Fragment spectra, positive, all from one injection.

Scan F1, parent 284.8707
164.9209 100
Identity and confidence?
Reads as inorganic or metal-containing ion. RT 33.5 min. Collision energy 27.5.

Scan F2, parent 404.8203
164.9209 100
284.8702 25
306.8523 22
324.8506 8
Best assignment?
Reads as inorganic or metal-containing ion. RT 33.5 min. Collision energy 27.5.

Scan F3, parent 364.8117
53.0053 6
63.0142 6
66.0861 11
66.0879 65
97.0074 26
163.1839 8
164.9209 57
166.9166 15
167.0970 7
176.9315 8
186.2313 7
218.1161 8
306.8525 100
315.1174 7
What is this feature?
Reads as inorganic or metal-containing ion. RT 33.5 min. Collision energy 27.5.

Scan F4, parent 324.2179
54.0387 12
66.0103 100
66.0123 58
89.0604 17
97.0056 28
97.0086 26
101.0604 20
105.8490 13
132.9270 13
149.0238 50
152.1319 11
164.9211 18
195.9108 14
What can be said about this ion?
Composition C18H30NO4+; not identified further. A better scan would help confirm this. Much of the strong signal is not assigned to this ion. RT 33.6 min. Collision energy 27.5.

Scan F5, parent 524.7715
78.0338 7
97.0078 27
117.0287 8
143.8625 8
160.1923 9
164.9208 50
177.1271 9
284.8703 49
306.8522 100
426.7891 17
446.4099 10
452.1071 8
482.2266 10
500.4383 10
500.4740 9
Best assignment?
Reads as inorganic or metal-containing ion. RT 33.3 min. Collision energy 27.5.

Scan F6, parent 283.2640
57.0708 17 C4H9+
67.0550 17 C5H7+
69.0707 24 C5H9+
81.0706 33 C6H9+
83.0862 16 C6H11+
85.0656 12 C5H9O+
89.0604 25
95.0861 39 C7H11+
97.0060 12
97.0088 13
97.1018 24 C7H13+
99.0811 7 C6H11O+
107.0859 10 C8H11+
109.1018 29 C8H13+
111.1171 10 C8H15+
121.1016 17 C9H13+
123.1173 12 C9H15+
126.1029 7
133.0863 16
135.1168 19 C10H15+
149.1327 12 C11H17+
163.1486 8
164.9209 9
193.0739 8
229.2866 7
265.2171 7
265.8547 7
283.2637 100 C18H35O2+ (precursor)
What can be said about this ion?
C18H35O2+; most likely C18H34O2 as [M+H]+. No structure assigned. RT 33.6 min. Collision energy 27.5.

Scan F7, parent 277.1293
97.0059 7
97.0090 7
106.9514 4
129.0186 6 C5H5O4+
133.0499 11 C5H9O4+
149.0238 7 C8H5O3+
157.0499 100 C7H9O4+
217.1074 12 C10H17O5+ loss of C2H4O2
Identity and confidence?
[M+H]+ of C12H20O7, probably Triethyl citrate, CCOC(=O)CC(O)(CC(=O)OCC)C(=O)OCC. Likely class: Carboxylic acids and derivatives. RT 33.4 min. Collision energy 27.5.
Ranked candidates for C12H20O7 [M+H]+: Triethyl citrate, CCOC(=O)CC(O)(CC(=O)OCC)C(=O)OCC, p=0.85 | none of these, p=0.15

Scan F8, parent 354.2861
59.0500 15 C3H7O+
80.8698 10
87.0448 15 C4H7O2+
90.9772 11
97.0053 16
97.0087 35
102.9544 9
103.0759 100 C5H11O2+
164.9205 42
192.7849 9
223.9065 10
228.0132 12
Identity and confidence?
[M+NH4]+ of C17H36O6; best candidate, uncertain: CCCCOCCOCCOCOCCOCCOCCCC. A better scan would help confirm this. RT 33.6 min. Collision energy 27.5.
Ranked candidates for C17H36O6 [M+NH4]+: CCCCOCCOCCOCOCCOCCOCCCC, p=0.56 | none of these, p=0.44

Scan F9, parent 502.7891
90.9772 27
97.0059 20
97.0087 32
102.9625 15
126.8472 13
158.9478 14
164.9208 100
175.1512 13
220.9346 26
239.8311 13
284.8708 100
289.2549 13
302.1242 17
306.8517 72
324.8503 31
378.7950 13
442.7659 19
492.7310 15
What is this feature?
Reads as inorganic or metal-containing ion. RT 33.4 min. Collision energy 27.5.

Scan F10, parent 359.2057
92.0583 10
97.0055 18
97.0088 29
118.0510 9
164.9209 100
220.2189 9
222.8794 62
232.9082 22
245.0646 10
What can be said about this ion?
Ion formula probably C21H28NO4+. The selected precursor is its M+1 isotope peak. RT 33.6 min. Collision energy 27.5.

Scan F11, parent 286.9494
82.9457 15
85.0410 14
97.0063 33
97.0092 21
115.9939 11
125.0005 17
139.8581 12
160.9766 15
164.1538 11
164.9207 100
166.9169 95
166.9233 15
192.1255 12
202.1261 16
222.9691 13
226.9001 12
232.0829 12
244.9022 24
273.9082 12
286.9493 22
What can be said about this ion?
Reads as inorganic or metal-containing ion. The spectrum may be mixed. RT 33.6 min. Collision energy 27.5.

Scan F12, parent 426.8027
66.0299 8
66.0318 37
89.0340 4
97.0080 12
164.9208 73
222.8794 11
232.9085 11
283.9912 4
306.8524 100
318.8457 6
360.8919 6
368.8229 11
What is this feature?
Reads as inorganic or metal-containing ion. RT 33.5 min. Collision energy 27.5.

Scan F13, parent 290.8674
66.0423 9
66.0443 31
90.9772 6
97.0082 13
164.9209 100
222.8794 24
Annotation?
Reads as inorganic or metal-containing ion. RT 33.4 min. Collision energy 27.5.

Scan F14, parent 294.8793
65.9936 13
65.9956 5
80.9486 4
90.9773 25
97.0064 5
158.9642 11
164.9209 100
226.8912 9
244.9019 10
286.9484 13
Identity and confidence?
Reads as inorganic or metal-containing ion. RT 33.6 min. Collision energy 27.5.

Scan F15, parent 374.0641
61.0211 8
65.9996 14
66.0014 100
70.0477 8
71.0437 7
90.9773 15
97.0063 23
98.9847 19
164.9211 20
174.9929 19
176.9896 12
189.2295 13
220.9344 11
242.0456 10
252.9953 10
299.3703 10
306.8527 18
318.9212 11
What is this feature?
Reads as inorganic or metal-containing ion. A better scan would help confirm this. RT 33.5 min. Collision energy 27.5.

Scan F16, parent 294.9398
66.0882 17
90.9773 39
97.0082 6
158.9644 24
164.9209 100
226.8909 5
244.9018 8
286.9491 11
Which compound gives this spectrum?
Reads as inorganic or metal-containing ion. A better scan would help confirm this. The spectrum may be mixed. RT 33.3 min. Collision energy 27.5.

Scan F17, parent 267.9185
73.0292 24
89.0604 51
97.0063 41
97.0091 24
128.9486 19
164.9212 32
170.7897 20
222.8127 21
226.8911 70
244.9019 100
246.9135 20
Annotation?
Reads as inorganic or metal-containing ion. A better scan would help confirm this. The spectrum may be mixed. RT 33.4 min. Collision energy 27.5.

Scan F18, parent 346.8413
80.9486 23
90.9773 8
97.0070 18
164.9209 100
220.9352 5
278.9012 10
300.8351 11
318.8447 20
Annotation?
Reads as inorganic or metal-containing ion. The spectrum may be mixed. RT 33.3 min. Collision energy 27.5.

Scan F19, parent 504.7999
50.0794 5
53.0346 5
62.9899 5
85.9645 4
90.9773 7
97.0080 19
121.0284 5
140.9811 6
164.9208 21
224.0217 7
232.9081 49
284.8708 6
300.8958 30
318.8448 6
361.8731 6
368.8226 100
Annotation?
Reads as inorganic or metal-containing ion. The spectrum may be mixed. RT 33.6 min. Collision energy 27.5.

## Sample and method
Organism: Homo sapiens
Acquired on: Thermo Q Exactive Orbitrap
Method: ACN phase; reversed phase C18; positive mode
Material: Adipocyte spheroids
Treatment: adipogenic differentiation cocktail
Strain: TERT-hWA
Time: day 19
Extract: ACN phase
Project: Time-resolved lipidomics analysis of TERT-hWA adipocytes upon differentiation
